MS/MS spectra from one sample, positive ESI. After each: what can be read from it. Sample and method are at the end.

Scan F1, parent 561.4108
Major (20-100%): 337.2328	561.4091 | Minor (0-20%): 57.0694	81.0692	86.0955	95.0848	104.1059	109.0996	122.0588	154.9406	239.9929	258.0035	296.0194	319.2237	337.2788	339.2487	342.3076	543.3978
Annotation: Mass differences fit H2O to 543.3978. Low-mass fragments fit 122.0588 C7H8NO+, 104.1059 C5H14NO+, 86.0955 C5H12N+, 81.0692 C6H9+, 57.0694 C4H9+. Possible markers: 104.1059 (choline). Retention time: 13.5 min.

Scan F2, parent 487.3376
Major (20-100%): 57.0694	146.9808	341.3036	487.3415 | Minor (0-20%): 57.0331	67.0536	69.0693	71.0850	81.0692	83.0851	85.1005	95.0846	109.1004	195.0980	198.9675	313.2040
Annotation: Low-mass fragments fit 109.1004 C8H13+, 95.0846 C7H11+, 85.1005 C6H13+, 83.0851 C6H11+, 81.0692 C6H9+, 71.0850 C5H11+, 67.0536 C5H7+, 57.0694 C4H9+, 57.0331 C3H5O+. Retention time: 13.5 min.

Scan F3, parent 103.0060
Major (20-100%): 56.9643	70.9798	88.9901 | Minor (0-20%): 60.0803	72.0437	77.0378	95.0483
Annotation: Probably not a sample metabolite as such: calcium adduct ion, CaC2H7O2+. Confidence 0.87. Retention time: 13.6 min.

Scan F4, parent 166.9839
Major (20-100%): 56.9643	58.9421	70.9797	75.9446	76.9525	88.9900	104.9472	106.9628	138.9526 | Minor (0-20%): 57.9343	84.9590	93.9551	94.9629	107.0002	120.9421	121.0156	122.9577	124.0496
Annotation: Reads as inorganic or metal-containing ion. Confidence 0.80. Retention time: 13.6 min.

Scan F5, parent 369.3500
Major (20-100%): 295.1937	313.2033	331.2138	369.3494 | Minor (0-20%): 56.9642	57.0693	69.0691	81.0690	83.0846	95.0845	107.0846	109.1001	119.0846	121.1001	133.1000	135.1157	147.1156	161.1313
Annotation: The ion is C27H45+. Much of the strong signal is not assigned to this ion. Retention time: 13.6 min.

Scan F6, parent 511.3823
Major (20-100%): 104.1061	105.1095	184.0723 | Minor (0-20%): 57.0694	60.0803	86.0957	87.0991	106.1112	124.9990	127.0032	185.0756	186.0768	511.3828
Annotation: Low-mass fragments fit 104.1061 C5H14NO+, 86.0957 C5H12N+, 60.0803 C3H10N+. Possible markers: 104.1061 (choline). Retention time: 13.6 min.

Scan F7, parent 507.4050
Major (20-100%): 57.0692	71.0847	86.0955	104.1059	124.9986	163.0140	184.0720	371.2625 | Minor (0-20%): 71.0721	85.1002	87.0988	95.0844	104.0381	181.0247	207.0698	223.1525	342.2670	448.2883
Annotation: Low-mass fragments fit 104.1059 C5H14NO+, 95.0844 C7H11+, 86.0955 C5H12N+, 85.1002 C6H13+, 71.0847 C5H11+, 57.0692 C4H9+. Possible markers: 104.1059 (choline). Retention time: 13.6 min.

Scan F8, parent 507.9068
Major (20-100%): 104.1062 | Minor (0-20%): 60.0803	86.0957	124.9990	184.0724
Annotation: Low-mass fragments fit 104.1062 C5H14NO+, 86.0957 C5H12N+. Possible markers: 104.1062 (choline). Retention time: 13.6 min.

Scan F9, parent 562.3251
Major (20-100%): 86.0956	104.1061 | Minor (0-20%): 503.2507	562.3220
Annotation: A weak lead: LPC 18:0, C26H54NO7P, [M+K]+. Confidence 0.56. Retention time: 13.6 min.
Fragment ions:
  86.0956: C5H12N+
  104.1061: C5H14NO+
  503.2507: C23H45KO7P+ (C3H9N lost)
  562.3220: C26H54KNO7P+ precursor

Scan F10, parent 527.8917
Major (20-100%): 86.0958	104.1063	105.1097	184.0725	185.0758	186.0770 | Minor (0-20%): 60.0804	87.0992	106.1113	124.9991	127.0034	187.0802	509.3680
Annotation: Low-mass fragments fit 104.1063 C5H14NO+, 86.0958 C5H12N+, 60.0804 C3H10N+. Possible markers: 104.1063 (choline). Retention time: 13.6 min.

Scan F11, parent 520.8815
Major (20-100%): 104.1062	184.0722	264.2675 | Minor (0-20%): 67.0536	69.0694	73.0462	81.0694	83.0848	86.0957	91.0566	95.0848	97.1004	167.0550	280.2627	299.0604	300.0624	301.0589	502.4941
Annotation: Low-mass fragments fit 167.0550 C6H7N4O2+, 104.1062 C5H14NO+, 97.1004 C7H13+, 95.0848 C7H11+, 86.0957 C5H12N+, 83.0848 C6H11+, 81.0694 C6H9+, 69.0694 C5H9+, 67.0536 C5H7+. Possible markers: 104.1062 (choline). Retention time: 13.6 min.

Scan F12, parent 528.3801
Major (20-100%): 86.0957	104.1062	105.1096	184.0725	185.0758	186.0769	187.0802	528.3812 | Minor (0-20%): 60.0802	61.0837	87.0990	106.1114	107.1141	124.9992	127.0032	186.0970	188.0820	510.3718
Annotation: Low-mass fragments fit 104.1062 C5H14NO+, 86.0957 C5H12N+, 60.0802 C3H10N+. Possible markers: 104.1062 (choline). Retention time: 13.7 min.

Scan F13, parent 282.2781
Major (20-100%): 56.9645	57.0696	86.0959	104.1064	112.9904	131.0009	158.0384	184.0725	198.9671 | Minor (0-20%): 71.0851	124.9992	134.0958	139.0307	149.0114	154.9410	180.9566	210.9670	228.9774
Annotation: Low-mass fragments fit 104.1064 C5H14NO+, 86.0959 C5H12N+, 71.0851 C5H11+, 57.0696 C4H9+. Possible markers: 104.1064 (choline). Retention time: 13.7 min.

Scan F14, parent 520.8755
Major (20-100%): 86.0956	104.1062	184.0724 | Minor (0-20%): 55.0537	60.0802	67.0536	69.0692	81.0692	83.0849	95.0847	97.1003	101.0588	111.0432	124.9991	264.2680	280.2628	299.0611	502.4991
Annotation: Low-mass fragments fit 111.0432 C6H7O2+, 104.1062 C5H14NO+, 101.0588 C5H9O2+, 97.1003 C7H13+, 95.0847 C7H11+, 86.0956 C5H12N+, 83.0849 C6H11+, 81.0692 C6H9+, 69.0692 C5H9+, 67.0536 C5H7+, 60.0802 C3H10N+, 55.0537 C4H7+. Possible markers: 104.1062 (choline). Retention time: 13.7 min.

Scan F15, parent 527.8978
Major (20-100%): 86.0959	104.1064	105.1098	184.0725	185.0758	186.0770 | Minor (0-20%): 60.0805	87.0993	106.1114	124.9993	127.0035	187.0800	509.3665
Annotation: Low-mass fragments fit 104.1064 C5H14NO+, 86.0959 C5H12N+, 60.0805 C3H10N+. Possible markers: 104.1064 (choline). Retention time: 13.7 min.

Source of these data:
Organism or sample type: Homo sapiens
Acquired on: Orbitrap Fusion Lumos
Material: plasma (NIST SRM 1950)
Method: C18 HSS T3, positive mode
Extract: cold ethanol protein precipitation
Study: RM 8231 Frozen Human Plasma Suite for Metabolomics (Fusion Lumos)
